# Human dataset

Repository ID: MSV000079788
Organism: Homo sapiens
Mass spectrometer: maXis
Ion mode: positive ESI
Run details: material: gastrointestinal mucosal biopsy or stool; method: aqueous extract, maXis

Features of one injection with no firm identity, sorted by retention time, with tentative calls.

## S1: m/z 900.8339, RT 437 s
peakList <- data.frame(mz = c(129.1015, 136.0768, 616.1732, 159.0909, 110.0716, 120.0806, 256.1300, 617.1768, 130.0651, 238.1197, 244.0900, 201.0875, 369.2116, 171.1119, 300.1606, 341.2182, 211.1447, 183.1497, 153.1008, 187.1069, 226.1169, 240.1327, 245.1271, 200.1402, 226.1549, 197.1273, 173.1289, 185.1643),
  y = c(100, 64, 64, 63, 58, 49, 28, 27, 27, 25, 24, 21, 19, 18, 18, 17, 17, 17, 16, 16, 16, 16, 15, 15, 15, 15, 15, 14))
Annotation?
Low-mass fragments fit 159.0909 C10H11N2+, 130.0651 C9H8N+, 120.0806 C8H10N+. Commonly read as 159.0909 (tryptophan immonium), 130.0651 (indole methylene), 120.0806 (phenylalanine immonium), though other structures fit. No formula scored well. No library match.

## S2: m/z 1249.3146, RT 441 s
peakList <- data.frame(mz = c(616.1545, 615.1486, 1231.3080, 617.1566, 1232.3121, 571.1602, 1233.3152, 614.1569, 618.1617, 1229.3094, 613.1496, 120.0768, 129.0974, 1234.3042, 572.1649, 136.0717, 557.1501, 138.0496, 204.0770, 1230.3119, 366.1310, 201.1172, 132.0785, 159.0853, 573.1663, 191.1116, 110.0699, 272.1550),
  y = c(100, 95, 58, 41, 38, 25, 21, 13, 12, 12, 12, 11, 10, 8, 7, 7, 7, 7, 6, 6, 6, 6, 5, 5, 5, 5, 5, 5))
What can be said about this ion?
Neutral losses: H2O to 1231.3080, HF to 1229.3094. No formula scored well. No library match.

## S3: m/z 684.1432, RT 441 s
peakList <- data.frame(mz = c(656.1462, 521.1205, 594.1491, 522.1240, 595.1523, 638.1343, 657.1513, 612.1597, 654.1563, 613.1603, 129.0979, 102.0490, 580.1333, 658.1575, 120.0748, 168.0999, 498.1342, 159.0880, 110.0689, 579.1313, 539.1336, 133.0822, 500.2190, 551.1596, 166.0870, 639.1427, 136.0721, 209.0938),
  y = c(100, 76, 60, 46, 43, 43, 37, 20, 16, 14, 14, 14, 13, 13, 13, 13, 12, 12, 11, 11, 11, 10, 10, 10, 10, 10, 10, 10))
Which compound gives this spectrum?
Neutral losses: CO to 656.1462, CH2O2 to 638.1343. No formula scored well. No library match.

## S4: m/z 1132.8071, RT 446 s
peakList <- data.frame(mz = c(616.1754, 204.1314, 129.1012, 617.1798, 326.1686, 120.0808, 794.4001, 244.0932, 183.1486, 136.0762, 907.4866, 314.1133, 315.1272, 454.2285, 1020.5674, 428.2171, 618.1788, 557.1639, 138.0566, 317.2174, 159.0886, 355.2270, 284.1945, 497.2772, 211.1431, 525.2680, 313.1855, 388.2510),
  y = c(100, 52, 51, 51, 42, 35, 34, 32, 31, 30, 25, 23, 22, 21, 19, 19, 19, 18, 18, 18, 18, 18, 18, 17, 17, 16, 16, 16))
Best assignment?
Low-mass fragments fit 136.0762 C8H10NO+, 120.0808 C8H10N+. Commonly read as 136.0762 (tyrosine immonium), 120.0808 (phenylalanine immonium), though other structures fit. No formula scored well. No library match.

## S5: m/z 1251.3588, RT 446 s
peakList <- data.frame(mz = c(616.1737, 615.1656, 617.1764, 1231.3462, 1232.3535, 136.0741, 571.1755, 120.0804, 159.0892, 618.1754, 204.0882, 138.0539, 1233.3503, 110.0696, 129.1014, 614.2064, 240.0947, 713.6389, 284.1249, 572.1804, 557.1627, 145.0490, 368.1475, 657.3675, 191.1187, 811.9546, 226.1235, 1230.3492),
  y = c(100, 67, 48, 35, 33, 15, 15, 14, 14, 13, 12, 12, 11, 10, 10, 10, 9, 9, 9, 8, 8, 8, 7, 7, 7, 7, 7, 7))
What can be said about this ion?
Neutral losses: H2O to 1233.3503, HF to 1231.3462. Low-mass fragments fit 120.0804 C8H10N+. No formula scored well. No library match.

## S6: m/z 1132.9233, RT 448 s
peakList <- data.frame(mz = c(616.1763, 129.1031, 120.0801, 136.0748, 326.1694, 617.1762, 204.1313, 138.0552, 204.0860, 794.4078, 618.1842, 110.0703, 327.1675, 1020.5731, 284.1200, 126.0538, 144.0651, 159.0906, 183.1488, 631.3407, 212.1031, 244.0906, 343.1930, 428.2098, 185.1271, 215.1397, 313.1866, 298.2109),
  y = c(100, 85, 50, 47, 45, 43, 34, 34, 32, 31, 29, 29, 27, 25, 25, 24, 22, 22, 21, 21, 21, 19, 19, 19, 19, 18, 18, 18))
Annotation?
Low-mass fragments fit 144.0651 C6H10NO3+, 129.1031 C6H13N2O+. No formula scored well. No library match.

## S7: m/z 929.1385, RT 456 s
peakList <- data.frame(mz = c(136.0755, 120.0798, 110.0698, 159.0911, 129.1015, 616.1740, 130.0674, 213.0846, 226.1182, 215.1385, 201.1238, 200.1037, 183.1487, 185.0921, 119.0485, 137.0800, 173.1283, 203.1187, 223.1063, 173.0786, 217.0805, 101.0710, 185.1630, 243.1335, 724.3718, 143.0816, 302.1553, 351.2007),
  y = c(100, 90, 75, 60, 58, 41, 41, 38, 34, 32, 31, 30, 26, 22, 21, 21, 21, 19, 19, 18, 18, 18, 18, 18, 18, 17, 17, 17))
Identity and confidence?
Low-mass fragments fit 101.0710 C4H9N2O+. No formula scored well. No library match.

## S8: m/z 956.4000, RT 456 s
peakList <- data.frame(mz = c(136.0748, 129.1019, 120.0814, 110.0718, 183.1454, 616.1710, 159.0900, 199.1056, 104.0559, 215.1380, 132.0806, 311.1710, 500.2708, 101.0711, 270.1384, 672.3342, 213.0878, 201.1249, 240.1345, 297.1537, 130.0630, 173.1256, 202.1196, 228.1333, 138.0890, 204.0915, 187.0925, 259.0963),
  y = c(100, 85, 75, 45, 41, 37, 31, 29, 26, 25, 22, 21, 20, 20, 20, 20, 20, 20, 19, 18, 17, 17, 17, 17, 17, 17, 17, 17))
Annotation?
Low-mass fragments fit 132.0806 C9H10N+, 120.0814 C8H10N+, 101.0711 C4H9N2O+. Commonly read as 120.0814 (phenylalanine immonium), though other structures fit. No formula scored well. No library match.

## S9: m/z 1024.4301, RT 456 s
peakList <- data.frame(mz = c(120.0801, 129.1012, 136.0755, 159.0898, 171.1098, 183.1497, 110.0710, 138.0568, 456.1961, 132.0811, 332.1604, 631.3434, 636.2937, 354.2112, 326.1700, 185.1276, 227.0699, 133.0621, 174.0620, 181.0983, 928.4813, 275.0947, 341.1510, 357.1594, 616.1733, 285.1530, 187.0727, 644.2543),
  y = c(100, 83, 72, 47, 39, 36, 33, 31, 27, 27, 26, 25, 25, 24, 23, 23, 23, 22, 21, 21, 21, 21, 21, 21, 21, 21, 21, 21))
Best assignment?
Low-mass fragments fit 132.0811 C9H10N+. No formula scored well. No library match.

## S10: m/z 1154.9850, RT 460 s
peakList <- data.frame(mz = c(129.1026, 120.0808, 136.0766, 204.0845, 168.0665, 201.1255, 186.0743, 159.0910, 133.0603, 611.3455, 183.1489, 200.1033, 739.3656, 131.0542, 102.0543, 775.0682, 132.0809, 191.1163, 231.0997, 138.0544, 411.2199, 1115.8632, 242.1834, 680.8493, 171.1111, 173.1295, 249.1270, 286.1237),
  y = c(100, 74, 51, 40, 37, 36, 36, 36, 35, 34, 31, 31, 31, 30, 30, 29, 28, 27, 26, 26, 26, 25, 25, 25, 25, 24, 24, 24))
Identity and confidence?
Low-mass fragments fit 132.0809 C9H10N+, 129.1026 C6H13N2O+, 120.0808 C8H10N+, 102.0543 C4H8NO2+. Commonly read as 120.0808 (phenylalanine immonium), though other structures fit. No formula scored well. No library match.

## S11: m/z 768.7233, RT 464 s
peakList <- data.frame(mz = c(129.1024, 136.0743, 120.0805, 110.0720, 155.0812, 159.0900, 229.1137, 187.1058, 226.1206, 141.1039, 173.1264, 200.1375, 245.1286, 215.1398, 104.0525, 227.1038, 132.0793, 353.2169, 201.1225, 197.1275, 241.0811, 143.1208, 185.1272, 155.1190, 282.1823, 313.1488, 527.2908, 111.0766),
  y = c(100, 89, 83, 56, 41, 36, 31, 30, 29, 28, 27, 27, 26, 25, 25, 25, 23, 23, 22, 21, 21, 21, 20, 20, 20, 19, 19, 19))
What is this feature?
Low-mass fragments fit 120.0805 C8H10N+. Commonly read as 120.0805 (phenylalanine immonium), though other structures fit. No formula scored well. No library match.

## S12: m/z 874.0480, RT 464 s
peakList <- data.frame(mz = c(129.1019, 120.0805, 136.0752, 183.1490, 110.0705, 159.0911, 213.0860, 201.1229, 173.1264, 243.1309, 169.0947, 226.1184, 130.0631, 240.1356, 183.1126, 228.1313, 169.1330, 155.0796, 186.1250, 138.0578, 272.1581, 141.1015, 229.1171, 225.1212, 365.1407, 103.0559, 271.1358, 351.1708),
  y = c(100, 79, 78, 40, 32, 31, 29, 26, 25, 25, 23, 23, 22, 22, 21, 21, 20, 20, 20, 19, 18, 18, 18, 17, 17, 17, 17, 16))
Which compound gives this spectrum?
Low-mass fragments fit 120.0805 C8H10N+. Commonly read as 120.0805 (phenylalanine immonium), though other structures fit. No formula scored well. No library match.

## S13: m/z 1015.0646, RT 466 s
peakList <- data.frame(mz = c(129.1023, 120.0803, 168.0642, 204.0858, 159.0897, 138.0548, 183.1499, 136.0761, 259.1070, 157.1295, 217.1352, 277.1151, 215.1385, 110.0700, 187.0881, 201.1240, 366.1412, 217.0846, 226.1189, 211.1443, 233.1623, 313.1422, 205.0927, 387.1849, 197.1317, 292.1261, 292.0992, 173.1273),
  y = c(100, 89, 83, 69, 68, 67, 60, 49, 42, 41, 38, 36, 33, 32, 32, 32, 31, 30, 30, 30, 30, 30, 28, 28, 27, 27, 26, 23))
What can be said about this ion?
Low-mass fragments fit 136.0761 C8H10NO+, 120.0803 C8H10N+. Commonly read as 136.0761 (tyrosine immonium), 120.0803 (phenylalanine immonium), though other structures fit. No formula scored well. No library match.

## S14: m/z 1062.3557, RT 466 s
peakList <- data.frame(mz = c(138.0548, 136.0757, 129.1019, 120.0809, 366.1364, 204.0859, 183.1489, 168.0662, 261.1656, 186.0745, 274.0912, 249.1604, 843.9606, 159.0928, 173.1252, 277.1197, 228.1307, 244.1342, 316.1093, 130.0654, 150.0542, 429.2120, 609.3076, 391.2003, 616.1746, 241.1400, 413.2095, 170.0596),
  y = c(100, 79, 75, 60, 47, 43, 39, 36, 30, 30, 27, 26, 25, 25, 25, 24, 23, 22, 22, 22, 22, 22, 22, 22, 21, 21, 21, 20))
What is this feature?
Low-mass fragments fit 130.0654 C9H8N+, 120.0809 C8H10N+. Commonly read as 130.0654 (indole methylene), 120.0809 (phenylalanine immonium), though other structures fit. No formula scored well. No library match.

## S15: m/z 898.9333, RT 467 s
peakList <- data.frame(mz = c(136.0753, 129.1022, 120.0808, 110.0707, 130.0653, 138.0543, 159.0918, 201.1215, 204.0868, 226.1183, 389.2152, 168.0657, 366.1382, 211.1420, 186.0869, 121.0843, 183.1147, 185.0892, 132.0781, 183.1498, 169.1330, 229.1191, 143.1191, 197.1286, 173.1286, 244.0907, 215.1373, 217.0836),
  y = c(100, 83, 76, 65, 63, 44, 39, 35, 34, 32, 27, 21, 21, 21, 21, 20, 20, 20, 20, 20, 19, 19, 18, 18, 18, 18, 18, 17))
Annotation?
Low-mass fragments fit 130.0653 C9H8N+, 120.0808 C8H10N+. Commonly read as 130.0653 (indole methylene), 120.0808 (phenylalanine immonium), though other structures fit. No formula scored well. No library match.
